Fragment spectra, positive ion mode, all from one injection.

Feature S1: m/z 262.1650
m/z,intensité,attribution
93.070,57,C7H9+
109.065,230,C7H9O+
111.081,81,C7H11O+
114.128,46,
127.075,82,C7H11O2+
135.080,43,C9H11O+
149.096,310,C10H13O+
153.091,109,C9H13O2+
155.070,999,
163.076,122,C10H11O2+ (C2H13NO3 lost)
171.102,93,C9H15O3+ (C3H9NO2 lost)
180.138,31,
195.102,82,C11H15O3+ (CH9NO2 lost)
213.112,431,C11H17O4+ (CH7NO lost)
ID: C12H24NO5+; most likely C12H20O5 as [M+NH4]+. No structure assigned. Retention time: 6.5 min.

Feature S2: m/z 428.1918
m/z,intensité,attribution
117.055,783,C5H9O3+
273.112,667,
315.122,651,
315.159,628,C19H23O4+
333.133,663,C18H21O6+ (C2H9NO3 lost)
347.148,669,C19H23O6+ (CH7NO3 lost)
351.144,595,C18H23O7+ (C2H7NO2 lost)
361.128,666,C19H21O7+ (CH9NO2 lost)
361.165,576,
365.159,715,C19H25O7+ (CH5NO2 lost)
375.183,770,
379.136,772,
393.153,999,
393.192,821,
ID: C20H30NO9+; most likely C20H26O9 as [M+NH4]+. No structure assigned. Retention time: 6.5 min.

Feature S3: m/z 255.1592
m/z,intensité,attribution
81.070,419,C6H9+
93.070,600,C7H9+
95.086,470,C7H11+
107.086,875,C8H11+
121.101,534,C9H13+
135.081,999,C9H11O+
135.117,747,C10H15+
149.096,573,C10H13O+
163.076,732,
177.091,777,C11H13O2+ (C3H10O2 lost)
181.086,422,C10H13O3+ (C4H10O lost)
195.101,882,C11H15O3+ (C3H8O lost)
223.097,525,
255.158,762,C14H23O4+ (precursor)
ID: C14H23O4+; most likely C14H22O4 as [M+H]+. No structure assigned. Retention time: 6.5 min.

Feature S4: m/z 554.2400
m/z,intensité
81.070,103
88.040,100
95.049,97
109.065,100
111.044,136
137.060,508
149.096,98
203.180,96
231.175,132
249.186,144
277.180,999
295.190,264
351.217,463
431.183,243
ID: Small ions: 149.096 C10H13O+, 137.060 C8H9O2+, 111.044 C6H7O2+, 109.065 C7H9O+, 95.049 C6H7O+, 88.040 C3H6NO2+, 81.070 C6H9+. Retention time: 6.6 min.

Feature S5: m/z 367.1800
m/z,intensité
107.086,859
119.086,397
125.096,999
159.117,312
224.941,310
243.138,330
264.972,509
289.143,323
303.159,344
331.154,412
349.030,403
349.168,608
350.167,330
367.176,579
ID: Small ions: 159.117 C12H15+, 125.096 C8H13O+, 119.086 C9H11+, 107.086 C8H11+. Retention time: 6.6 min.

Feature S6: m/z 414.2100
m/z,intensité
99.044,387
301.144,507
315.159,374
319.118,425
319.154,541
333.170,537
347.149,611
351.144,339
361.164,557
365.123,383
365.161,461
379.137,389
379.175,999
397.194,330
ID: Small ions: 99.044 C5H7O2+. Retention time: 6.6 min.

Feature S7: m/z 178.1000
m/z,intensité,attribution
79.055,39,C6H7+ (C2H10ClNO lost)
81.070,54,C6H9+ (C2H8ClNO lost)
83.049,26,
83.086,455,C6H11+ (C2H6ClNO lost)
86.060,104,C4H8NO+ (C4H9Cl lost)
88.076,21,
97.101,690,C7H13+ (CH4ClNO lost)
100.076,73,C5H10NO+ (C3H7Cl lost)
100.112,104,C6H14N+ (C2H3ClO lost)
107.086,105,
124.112,24,
125.096,332,
142.123,101,C8H16NO+ (HCl lost)
178.100,999,C8H17ClNO+ (precursor)
ID: Tentatively 8-chlorooctanamide, NC(=O)CCCCCCCCl (C8H16ClNO, [M+H]+). Class: Fatty Acyls. Retention time: 6.6 min.
Chance of each structure for C8H16ClNO [M+H]+: 8-chlorooctanamide, NC(=O)CCCCCCCCl (64%); none of these (36%)

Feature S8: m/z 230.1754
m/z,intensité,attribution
81.070,109,C6H9+
83.086,110,C6H11+
93.070,72,C7H9+
95.086,69,C7H11+
109.101,559,C8H13+
110.105,999,
120.089,90,
149.133,190,C11H17+ (CH7NO3 lost)
156.110,132,
166.159,241,C11H20N+ (CH2O2 + H2O lost)
167.143,85,C11H19O+ (CH5NO2 lost)
173.117,115,C9H17O3+ (C3H7N lost)
174.121,341,
212.165,913,C12H22NO2+ (H2O lost)
ID: C12H24NO3+; most likely C12H23NO3 as [M+H]+. No structure assigned. Retention time: 6.6 min.

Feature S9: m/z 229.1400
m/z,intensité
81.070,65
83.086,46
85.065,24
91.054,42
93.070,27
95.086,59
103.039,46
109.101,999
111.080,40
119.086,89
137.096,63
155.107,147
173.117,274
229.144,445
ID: No annotation. Retention time: 6.6 min.

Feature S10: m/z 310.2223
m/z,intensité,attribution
103.039,32,
109.101,224,C8H13+
119.086,29,
137.096,23,
150.092,29,
154.123,46,C9H16NO+
155.107,80,C9H15O2+
173.118,141,
229.144,999,C12H21O4+ (C2H11NO2 lost)
246.170,87,C12H24NO4+ (C2H8O2 lost)
250.108,24,
ID: C14H32NO6+; most likely C14H28O6 as [M+NH4]+. No structure assigned. This scan alone may not settle the call. Retention time: 6.6 min.

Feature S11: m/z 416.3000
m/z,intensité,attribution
79.054,69,C6H7+
81.070,217,C6H9+
93.070,99,C7H9+
95.086,183,C7H11+
99.044,469,C5H7O2+
107.086,132,C8H11+
117.055,55,C5H9O3+
121.101,332,C9H13+
163.148,418,C12H19+
181.159,65,C12H21O+
303.123,55,
321.134,65,
367.140,76,
416.302,999,C22H42NO6+ (precursor)
ID: Ion formula probably C22H42NO6+. Retention time: 6.6 min.

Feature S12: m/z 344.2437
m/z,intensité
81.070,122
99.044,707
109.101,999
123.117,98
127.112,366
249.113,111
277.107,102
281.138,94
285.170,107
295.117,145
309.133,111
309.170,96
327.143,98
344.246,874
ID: Mass differences fit C3H9N to 285.170. Small ions: 127.112 C8H15O+, 123.117 C9H15+, 109.101 C8H13+, 99.044 C5H7O2+, 81.070 C6H9+. Formula candidates: C18H34NO5+ (49% of fragment height). Retention time: 6.7 min.

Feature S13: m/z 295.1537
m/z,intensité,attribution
91.054,455,C7H7+
119.086,355,C9H11+
131.086,331,C10H11+
133.101,328,C10H13+
145.101,312,C11H13+
148.112,305,
160.076,294,
161.096,368,C11H13O+
175.112,331,C12H15O+
203.106,314,C13H15O2+ (C3H8O3 lost)
217.123,325,C14H17O2+ (C2H6O3 lost)
263.164,975,
277.143,364,C16H21O4+ (H2O lost)
295.152,999,C16H23O5+ (precursor)
ID: C16H23O5+; most likely C16H22O5 as [M+H]+. No structure assigned. Retention time: 6.7 min.

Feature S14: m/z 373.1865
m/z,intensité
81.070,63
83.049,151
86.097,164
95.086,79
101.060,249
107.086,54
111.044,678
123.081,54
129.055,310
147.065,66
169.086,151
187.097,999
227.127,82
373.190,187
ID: The ion at 187.097 would be the monomer if this is a proton-bound dimer. Small ions: 169.086 C9H13O3+, 147.065 C6H11O4+, 129.055 C6H9O3+, 123.081 C8H11O+, 111.044 C6H7O2+, 107.086 C8H11+, 101.060 C5H9O2+, 95.086 C7H11+, 86.097 C5H12N+, 83.049 C5H7O+, 81.070 C6H9+. Commonly read as 86.097 (leucine or isoleucine immonium), though other structures fit. Retention time: 6.7 min.

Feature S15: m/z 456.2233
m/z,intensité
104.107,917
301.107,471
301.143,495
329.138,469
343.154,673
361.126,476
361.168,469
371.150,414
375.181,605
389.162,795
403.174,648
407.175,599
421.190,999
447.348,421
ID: Ion formula probably C22H34NO9+. Retention time: 6.7 min.

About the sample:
Source given for the study: environmental samples
Instrument: Q Exactive
Sample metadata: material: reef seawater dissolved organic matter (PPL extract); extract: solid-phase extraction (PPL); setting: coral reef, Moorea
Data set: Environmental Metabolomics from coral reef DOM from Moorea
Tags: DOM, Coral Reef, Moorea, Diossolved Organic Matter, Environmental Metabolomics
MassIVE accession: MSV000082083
